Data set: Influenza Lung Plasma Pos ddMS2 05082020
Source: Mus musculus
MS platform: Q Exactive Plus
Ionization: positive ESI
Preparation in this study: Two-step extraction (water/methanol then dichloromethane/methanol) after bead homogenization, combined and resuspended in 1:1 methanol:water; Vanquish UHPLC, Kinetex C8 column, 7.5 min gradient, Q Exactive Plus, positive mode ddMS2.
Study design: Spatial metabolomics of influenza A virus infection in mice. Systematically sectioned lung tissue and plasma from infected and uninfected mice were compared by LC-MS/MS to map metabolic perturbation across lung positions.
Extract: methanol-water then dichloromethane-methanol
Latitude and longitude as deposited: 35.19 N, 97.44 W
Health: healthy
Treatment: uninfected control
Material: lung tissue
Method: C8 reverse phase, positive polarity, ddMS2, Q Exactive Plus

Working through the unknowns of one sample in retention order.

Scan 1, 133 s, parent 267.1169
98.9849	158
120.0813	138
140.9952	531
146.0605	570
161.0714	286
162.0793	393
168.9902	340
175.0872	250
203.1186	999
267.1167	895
Best ion formula, uncertain: C13H19N2O2S+. A better scan would help confirm this.

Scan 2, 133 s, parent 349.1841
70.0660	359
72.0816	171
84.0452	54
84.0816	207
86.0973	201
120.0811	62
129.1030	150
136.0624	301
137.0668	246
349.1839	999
Small ions: 86.0973 C5H12N+, 84.0816 C5H10N+, 70.0660 C4H8N+. Commonly read as 86.0973 (leucine or isoleucine immonium), 84.0816 (lysine or pipecolate immonium), 70.0660 (proline immonium), though other structures fit. No confident formula. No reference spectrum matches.

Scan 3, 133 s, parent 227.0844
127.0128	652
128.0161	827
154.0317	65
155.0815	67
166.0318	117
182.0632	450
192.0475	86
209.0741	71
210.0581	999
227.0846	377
Likely iron adduct ion: FeC9H19N2O+.

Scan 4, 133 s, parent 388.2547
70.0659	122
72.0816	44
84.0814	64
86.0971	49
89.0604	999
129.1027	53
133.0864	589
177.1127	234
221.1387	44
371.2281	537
Main product ions: 371.2281 C16H35O9+, 177.1127 C8H17O4+, 133.0864 C6H13O3+, 89.0604 C4H9O2+. Likely Octaethylene glycol, OCCOCCOCCOCCOCCOCCOCCOCCO (C16H34O9, [M+NH4]+).
Structure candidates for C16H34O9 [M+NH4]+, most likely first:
  Octaethylene glycol, OCCOCCOCCOCCOCCOCCOCCOCCO (89%)
  other (11%)

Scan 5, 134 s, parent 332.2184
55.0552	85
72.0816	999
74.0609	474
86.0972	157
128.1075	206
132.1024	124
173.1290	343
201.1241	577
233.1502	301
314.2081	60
Fragments: 201.1241 C9H17N2O3+, 72.0816 C4H10N+. Likely formula C15H29N3O5 ([M+H]+, ion C15H30N3O5+).
Structure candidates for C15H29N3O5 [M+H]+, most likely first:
  Leu-Thr-Val, CC(C)CC(N)C(=O)NC(C(=O)NC(C(=O)O)C(C)C)C(C)O (7%)
  Val-Thr-Leu, CC(C)CC(NC(=O)C(NC(=O)C(N)C(C)C)C(C)O)C(=O)O (7%)
  other (86%)

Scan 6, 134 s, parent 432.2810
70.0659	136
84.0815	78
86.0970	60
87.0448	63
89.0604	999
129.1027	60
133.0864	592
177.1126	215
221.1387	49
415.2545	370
Fragments: 415.2545 C18H39O10+, 221.1387 C10H21O5+, 177.1126 C8H17O4+, 133.0864 C6H13O3+, 89.0604 C4H9O2+, 87.0448 C4H7O2+. Likely Nonaethylene glycol, OCCOCCOCCOCCOCCOCCOCCOCCOCCO (C18H38O10, [M+NH4]+). Class: Organooxygen compounds.
Structure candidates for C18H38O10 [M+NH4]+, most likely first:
  Nonaethylene glycol, OCCOCCOCCOCCOCCOCCOCCOCCOCCO (86%)
  other (14%)

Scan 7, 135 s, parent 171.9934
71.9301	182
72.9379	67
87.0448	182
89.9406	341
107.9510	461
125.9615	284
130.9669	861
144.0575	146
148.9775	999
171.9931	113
Likely inorganic or metal-containing ion.

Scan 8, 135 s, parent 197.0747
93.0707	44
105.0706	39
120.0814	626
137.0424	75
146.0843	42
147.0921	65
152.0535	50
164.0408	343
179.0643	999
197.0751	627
Neutral losses: H2O to 179.0643. Ranked ion formulas (unconfirmed): C9H13N2OS+ 0.82. If right, neutral C9H12N2OS, [M+H]+. Under C9H13N2OS+: main product ions: 179.0643 C9H11N2S+, 137.0424 C8H9S+, 120.0814 C8H10N+. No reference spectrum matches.

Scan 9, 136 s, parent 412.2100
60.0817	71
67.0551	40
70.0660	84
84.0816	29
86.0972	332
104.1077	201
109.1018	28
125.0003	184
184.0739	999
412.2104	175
Peaks explained: 184.0739 C5H15NO4P+, 104.1077 C5H14NO+, 86.0972 C5H12N+. A weak lead: LPC 9:1;O, C17H34NO8P, [M+H]+.

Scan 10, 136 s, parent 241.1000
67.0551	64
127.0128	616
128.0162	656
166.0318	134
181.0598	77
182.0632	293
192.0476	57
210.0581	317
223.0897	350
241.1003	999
Likely iron adduct ion: FeC10H21N2O+.

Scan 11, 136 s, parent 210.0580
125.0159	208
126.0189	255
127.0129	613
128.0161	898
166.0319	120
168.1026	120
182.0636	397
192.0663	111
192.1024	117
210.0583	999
Likely iron adduct ion: FeC9H16NO+.

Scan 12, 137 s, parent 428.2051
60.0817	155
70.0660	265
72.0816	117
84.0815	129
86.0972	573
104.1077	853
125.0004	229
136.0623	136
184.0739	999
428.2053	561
Probably LPC 9:1;O2, C17H34NO9P, as [M+H]+.

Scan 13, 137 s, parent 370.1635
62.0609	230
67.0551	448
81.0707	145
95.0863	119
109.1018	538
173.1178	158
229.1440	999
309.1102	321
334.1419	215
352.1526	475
Assigned ions: 352.1526 C14H27NO7P+, 229.1440 C12H21O4+, 109.1018 C8H13+. A weak lead: LPE 9:1;O, C14H28NO8P, [M+H]+.

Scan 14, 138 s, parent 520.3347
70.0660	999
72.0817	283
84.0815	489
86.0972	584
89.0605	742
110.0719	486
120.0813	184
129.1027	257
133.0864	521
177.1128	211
Fragments: 177.1128 C8H17O4+, 133.0864 C6H13O3+, 89.0605 C4H9O2+. Best ion formula, uncertain: C22H50NO12+.

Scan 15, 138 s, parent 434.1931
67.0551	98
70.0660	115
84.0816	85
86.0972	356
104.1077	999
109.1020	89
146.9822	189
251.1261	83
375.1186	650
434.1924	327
A weak lead: LPC 9:1;O, C17H34NO8P, [M+Na]+.
